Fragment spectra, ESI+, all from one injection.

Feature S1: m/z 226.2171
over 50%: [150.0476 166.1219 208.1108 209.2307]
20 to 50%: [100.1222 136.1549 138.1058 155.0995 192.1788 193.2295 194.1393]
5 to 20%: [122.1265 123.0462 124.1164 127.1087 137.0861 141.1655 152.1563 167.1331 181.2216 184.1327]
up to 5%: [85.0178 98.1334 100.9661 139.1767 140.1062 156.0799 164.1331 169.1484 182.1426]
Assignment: Tentative composition C14H28NO+. A better scan would help confirm this. Some main peaks are unassigned, so the spectrum may be mixed. tR 14.8 min.

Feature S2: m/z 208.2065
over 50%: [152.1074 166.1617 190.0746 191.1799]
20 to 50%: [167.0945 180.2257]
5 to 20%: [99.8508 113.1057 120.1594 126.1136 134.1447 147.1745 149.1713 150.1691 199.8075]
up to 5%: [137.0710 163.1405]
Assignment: Tentative composition C14H26N+. Some main peaks are unassigned, so the spectrum may be mixed. tR 14.9 min.

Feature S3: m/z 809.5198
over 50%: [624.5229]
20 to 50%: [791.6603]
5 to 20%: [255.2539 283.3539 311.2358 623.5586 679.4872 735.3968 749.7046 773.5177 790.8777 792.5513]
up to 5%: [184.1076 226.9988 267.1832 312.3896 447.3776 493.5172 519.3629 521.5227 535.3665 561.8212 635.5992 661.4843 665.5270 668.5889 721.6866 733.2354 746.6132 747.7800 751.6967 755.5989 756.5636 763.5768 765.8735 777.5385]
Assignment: Tentative composition C41H78O13P+. Another ion of the same compound would help confirm this. tR 14.9 min.

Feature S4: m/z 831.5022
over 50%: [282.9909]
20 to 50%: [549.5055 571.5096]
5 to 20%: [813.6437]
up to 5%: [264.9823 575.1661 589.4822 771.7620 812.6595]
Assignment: Tentative composition C41H77NaO13P+. A better scan would help confirm this. tR 15.0 min.

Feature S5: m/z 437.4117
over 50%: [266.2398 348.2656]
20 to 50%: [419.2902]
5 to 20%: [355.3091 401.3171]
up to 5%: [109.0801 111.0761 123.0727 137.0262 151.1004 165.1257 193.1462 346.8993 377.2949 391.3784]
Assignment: Tentative composition C27H53N2O2+. A better scan would help confirm this. Some main peaks are unassigned, so the spectrum may be mixed. tR 15.0 min.

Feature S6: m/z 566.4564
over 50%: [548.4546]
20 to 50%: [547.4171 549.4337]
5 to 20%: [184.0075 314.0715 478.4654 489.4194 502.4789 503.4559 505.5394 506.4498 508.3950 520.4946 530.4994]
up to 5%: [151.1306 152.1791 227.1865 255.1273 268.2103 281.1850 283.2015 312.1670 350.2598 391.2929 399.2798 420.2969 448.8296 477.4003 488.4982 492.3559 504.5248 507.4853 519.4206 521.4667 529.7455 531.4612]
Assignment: Ion formula C30H65NO6P+; adduct and structure open. A better scan would help confirm this. Some main peaks are unassigned, so the spectrum may be mixed. tR 15.1 min.

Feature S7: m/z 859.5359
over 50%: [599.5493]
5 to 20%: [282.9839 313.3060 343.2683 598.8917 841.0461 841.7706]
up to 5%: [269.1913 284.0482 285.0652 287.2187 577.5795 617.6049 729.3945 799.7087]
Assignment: Tentative composition C45H80O13P+. A better scan would help confirm this. tR 15.1 min.

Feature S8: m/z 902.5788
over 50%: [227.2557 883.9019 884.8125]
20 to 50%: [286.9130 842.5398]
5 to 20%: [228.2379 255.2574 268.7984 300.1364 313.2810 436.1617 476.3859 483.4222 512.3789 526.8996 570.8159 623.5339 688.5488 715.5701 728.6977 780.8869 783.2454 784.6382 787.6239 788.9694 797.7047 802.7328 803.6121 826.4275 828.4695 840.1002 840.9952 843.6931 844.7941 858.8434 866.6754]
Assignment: Tentative composition C47H85NO13P+. A better scan would help confirm this. Some main peaks are unassigned, so the spectrum may be mixed. tR 15.3 min.

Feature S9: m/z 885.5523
over 50%: [625.5212]
20 to 50%: [339.2911 [C21H39O3+] 369.2804 [C25H37O2+]]
5 to 20%: [187.1489 [C14H19+] 201.1655 [C15H21+] 269.2279 [C20H29+] 287.2369 295.2437 [C22H31+] 305.2506 313.2544 [C22H33O+] 313.2835 317.0662 [C16H13O7+] 343.2645 [C23H35O2+] 361.2774]
up to 5%: [97.1015 [C7H13+] 101.0423 109.1020 [C8H13+] 121.1017 145.1023 [C11H13+] 147.1177 159.1181 171.1175 184.0743 189.1648 [C14H21+] 199.1510 229.1985 237.0558 243.0276 [C6H12O8P+] 245.2279 [C18H29+] 259.2448 261.0370 283.0196 285.2240 335.0742 [C9H20O11P+] 461.5258 533.4678]
Assignment: Probably PI 38:5, C47H81O13P, as [M+H]+. A better scan would help confirm this. tR 15.3 min.

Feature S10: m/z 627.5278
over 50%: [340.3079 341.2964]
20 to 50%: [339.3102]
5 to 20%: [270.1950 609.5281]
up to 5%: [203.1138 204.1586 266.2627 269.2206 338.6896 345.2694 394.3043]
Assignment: Tentative composition C41H69O4+. What was isolated is the M+2 isotope of that ion. tR 15.3 min.

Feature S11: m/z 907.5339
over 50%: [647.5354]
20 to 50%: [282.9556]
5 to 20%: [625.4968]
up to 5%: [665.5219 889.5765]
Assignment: Likely formula C47H81O13P ([M+Na]+, ion C47H81NaO13P+). Likely class: Glycerophospholipids. A better scan would help confirm this. tR 15.4 min.

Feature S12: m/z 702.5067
over 50%: [519.4404 [C31H60NaO4+ (C5H14NO4P lost)]]
20 to 50%: [184.0741 643.4335 [C33H65NaO8P+ (C3H9N lost)]]
5 to 20%: [497.4584 [C31H61O4+]]
up to 5%: [146.9824 [C2H5NaO4P+] 239.2380 702.5057 [C36H74NNaO8P+ (precursor)]]
Assignment: A weak lead: PC O-28:0;O, C36H74NO8P, [M+Na]+. tR 15.4 min.

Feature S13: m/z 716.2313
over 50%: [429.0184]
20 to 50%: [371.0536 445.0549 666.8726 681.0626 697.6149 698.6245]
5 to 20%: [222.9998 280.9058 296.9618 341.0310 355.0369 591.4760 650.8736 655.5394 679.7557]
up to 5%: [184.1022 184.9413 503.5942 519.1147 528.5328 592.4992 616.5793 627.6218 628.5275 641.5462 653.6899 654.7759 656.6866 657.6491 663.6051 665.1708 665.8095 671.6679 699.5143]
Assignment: Reads as siloxane background ion. A better scan would help confirm this. tR 15.4 min.

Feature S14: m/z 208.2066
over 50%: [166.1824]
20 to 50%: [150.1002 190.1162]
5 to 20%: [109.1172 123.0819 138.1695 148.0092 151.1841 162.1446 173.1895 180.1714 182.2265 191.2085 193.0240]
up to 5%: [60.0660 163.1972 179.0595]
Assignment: Tentative composition C14H26N+. A better scan would help confirm this. Some main peaks are unassigned, so the spectrum may be mixed. tR 15.4 min.

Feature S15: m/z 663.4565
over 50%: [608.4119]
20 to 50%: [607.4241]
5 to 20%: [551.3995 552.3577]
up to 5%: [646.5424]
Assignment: Ion formula C42H64O4P+; adduct and structure open. A better scan would help confirm this. tR 15.5 min.

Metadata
Organism or sample type: Homo sapiens
Acquired on: LTQ Orbitrap Velos
Study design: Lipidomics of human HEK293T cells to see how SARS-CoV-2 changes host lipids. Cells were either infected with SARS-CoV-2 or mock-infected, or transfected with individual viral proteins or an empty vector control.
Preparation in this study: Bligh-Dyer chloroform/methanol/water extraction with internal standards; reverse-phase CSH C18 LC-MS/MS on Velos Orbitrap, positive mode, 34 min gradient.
Sample metadata: strain: HEK293T-ACE2; treatment: SARS-CoV-2 infection (USA-WA1/2020); material: cells; time: 24 h
Project: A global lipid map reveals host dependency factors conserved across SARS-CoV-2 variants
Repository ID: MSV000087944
